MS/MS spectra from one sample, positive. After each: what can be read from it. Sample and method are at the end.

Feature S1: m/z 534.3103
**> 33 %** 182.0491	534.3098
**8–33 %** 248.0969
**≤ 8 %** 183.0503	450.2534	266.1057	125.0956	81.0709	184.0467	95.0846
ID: Unknown. Eluted at 12.3 min.

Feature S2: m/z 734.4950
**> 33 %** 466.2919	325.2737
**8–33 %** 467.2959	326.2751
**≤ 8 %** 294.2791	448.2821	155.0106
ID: Ion formula probably C38H73NO10P+. Confidence 0.72. Eluted at 12.4 min.
Assigned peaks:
294.2791 C19H36NO+
325.2737 C20H37O3+
448.2821 C22H43NO6P+
466.2919 C22H45NO7P+

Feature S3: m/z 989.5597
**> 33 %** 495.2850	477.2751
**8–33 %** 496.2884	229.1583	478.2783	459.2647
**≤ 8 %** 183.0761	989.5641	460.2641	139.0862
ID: Ion formula probably C58H77N4O10+. Confidence 0.66. Eluted at 12.1 min.
Assigned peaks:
139.0862 C7H11N2O+
183.0761 C8H11N2O3+
229.1583 C16H21O+
477.2751 C29H37N2O4+
495.2850 C29H39N2O5+
989.5641 C58H77N4O10+ (precursor)

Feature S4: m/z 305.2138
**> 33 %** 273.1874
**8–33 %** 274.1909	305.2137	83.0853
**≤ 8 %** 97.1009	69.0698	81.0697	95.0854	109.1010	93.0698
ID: Neutral losses: CH4O to 273.1874. Tentative formulas, best first: C16H33O3S+, score 0.69. Top candidate: [M+H]+ of C16H32O3S. If C16H33O3S+: peaks explained: 273.1874 C15H29O2S+, 109.1010 C8H13+, 97.1009 C7H13+, 95.0854 C7H11+, 83.0853 C6H11+, 81.0697 C6H9+, 69.0698 C5H9+. Eluted at 12.1 min.

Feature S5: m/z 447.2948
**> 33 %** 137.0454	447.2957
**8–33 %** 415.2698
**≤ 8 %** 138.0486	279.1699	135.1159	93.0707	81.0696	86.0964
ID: Neutral losses: CH4O to 415.2698. Low-mass fragments fit 137.0454 C5H5N4O+. Eluted at 12.0 min.

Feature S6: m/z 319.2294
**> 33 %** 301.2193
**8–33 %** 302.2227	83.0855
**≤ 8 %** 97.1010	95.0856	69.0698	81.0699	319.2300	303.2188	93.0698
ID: C17H35O3S+; most likely C17H34O3S as [M+H]+. No structure assigned. Likely class: Fatty Acyls. Confidence 0.82. Eluted at 11.7 min.
Assigned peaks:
69.0698 C5H9+
81.0699 C6H9+
83.0855 C6H11+
95.0856 C7H11+
97.1010 C7H13+
301.2193 C17H33O2S+ (H2O lost)
319.2300 C17H35O3S+ (precursor)

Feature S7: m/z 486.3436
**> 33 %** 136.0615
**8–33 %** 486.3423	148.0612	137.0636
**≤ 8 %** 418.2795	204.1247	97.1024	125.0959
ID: Low-mass fragments fit 148.0612 C6H6N5+, 136.0615 C5H6N5+. Often a marker: 136.0615 (protonated adenine); isomers are possible. Tentative formulas, best first: C27H44N5O3+, score 0.11. Eluted at 12.3 min.

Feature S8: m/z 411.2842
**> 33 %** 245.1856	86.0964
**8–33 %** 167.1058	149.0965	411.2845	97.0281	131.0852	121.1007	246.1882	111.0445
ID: Low-mass fragments fit 149.0965 C10H13O+, 131.0852 C10H11+, 121.1007 C9H13+, 111.0445 C6H7O2+, 97.0281 C5H5O2+, 86.0964 C5H12N+. Often a marker: 86.0964 (leucine or isoleucine immonium); isomers are possible. Eluted at 11.9 min.

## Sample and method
Organism or sample type: Pseudoalteromonas
Mass spectrometer: impact II
Sample: material: bacterial culture from coral isolate; extract: dried (lyophilized) material
